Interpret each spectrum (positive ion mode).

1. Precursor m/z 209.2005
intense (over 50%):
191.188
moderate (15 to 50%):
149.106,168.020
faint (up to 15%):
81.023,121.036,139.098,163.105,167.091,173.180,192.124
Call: Ion formula C13H25N2+; adduct and structure open. This scan alone may not settle the call. Elutes at 82.6 min.

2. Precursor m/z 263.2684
intense (over 50%):
132.138 [C7H18NO+ (loss of C7H17NO)]
moderate (15 to 50%):
222.976
faint (up to 15%):
205.006,220.975
Call: Ion formula probably C14H35N2O2+. Elutes at 83.1 min.

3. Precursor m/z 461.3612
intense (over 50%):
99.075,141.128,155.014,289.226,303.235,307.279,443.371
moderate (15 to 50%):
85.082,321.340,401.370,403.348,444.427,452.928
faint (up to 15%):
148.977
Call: Ion formula probably C29H49O4+. Much of the strong signal is not assigned to this ion. Elutes at 82.7 min.

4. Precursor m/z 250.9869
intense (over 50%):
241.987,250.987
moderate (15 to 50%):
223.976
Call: Likely inorganic or metal-containing ion. Elutes at 83.3 min.

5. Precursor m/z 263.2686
intense (over 50%):
132.138 [C7H18NO+ (loss of C7H17NO)]
moderate (15 to 50%):
222.977
faint (up to 15%):
179.027,205.006,220.975
Call: Ion formula probably C14H35N2O2+. Elutes at 82.0 min.

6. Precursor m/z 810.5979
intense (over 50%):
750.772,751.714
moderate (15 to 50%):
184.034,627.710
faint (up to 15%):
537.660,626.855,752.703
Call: Ion formula C46H85NO8P+; adduct and structure open. This scan alone may not settle the call. Much of the strong signal is not assigned to this ion. Elutes at 81.5 min.

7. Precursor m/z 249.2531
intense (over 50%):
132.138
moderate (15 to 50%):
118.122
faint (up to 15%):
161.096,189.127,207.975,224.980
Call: Low-mass fragments fit 132.138 C7H18NO+, 118.122 C6H16NO+. Elutes at 82.8 min.

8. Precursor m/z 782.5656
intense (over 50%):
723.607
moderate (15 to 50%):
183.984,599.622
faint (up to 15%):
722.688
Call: Ion formula C42H82NNaO8P+; adduct and structure open. This scan alone may not settle the call. Much of the strong signal is not assigned to this ion. Elutes at 83.5 min.

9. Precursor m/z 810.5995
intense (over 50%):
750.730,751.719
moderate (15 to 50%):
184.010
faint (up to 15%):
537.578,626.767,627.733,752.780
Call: Ion formula probably C46H85NO8P+. Much of the strong signal is not assigned to this ion. Elutes at 82.5 min.

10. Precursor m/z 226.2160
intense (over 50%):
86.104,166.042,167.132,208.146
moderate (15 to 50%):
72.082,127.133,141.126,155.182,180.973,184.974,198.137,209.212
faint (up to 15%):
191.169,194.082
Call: Ion formula probably C14H28NO+. This scan alone may not settle the call. Much of the strong signal is not assigned to this ion. Elutes at 82.1 min.

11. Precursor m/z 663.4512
intense (over 50%):
495.265 [C30H40O4P+ (loss of C12H24)],551.327 [C34H48O4P+ (loss of C8H16)]
moderate (15 to 50%):
607.390 [C38H56O4P+ (loss of C4H8)]
faint (up to 15%):
439.202 [C26H32O4P+]
Call: [M+H]+ of C42H63O4P, probably Tris(2,4-di-tert-butylphenyl)phosphate, CC(C)(C)c1ccc(OP(=O)(Oc2ccc(C(C)(C)C)cc2C(C)(C)C)Oc2ccc(C(C)(C)C)cc2C(C)(C)C)c(C(C)(C)C)c1. Class: Organic phosphoric acids and derivatives. Elutes at 82.3 min.
Chance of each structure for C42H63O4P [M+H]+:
  80% Tris(2,4-di-tert-butylphenyl)phosphate, CC(C)(C)c1ccc(OP(=O)(Oc2ccc(C(C)(C)C)cc2C(C)(C)C)Oc2ccc(C(C)(C)C)cc2C(C)(C)C)c(C(C)(C)C)c1
  4% tris(3,5-ditert-butylphenyl) phosphate, CC(C)(C)c1cc(OP(=O)(Oc2cc(C(C)(C)C)cc(C(C)(C)C)c2)Oc2cc(C(C)(C)C)cc(C(C)(C)C)c2)cc(C(C)(C)C)c1
  16% none of these

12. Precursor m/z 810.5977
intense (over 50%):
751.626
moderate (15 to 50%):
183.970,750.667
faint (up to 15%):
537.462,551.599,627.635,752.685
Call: Ion formula probably C46H85NO8P+. This scan alone may not settle the call. Elutes at 83.5 min.

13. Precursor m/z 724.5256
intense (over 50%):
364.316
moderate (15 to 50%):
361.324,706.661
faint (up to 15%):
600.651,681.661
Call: Ion formula C41H75NO7P+; adduct and structure open. This scan alone may not settle the call. Elutes at 82.2 min.

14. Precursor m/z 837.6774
intense (over 50%):
654.613 [C42H81NNaO2+ (loss of C5H14NO4P)]
moderate (15 to 50%):
778.606 [C44H86NNaO6P+ (loss of C3H9N)]
faint (up to 15%):
146.982 [C2H5NaO4P+],184.073
Call: Likely the lipid SM 42:1;O2 (C47H95N2O6P, [M+Na]+). Elutes at 83.4 min.

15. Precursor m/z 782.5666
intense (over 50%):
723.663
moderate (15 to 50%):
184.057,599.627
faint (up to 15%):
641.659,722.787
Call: Ion formula probably C44H81NO8P+. Much of the strong signal is not assigned to this ion. Elutes at 81.4 min.

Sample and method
Organism or sample type: Papio anubis
Instrument: LTQ Orbitrap Velos (Thermo Scientific)
Material: fetal cardiac tissue
Study: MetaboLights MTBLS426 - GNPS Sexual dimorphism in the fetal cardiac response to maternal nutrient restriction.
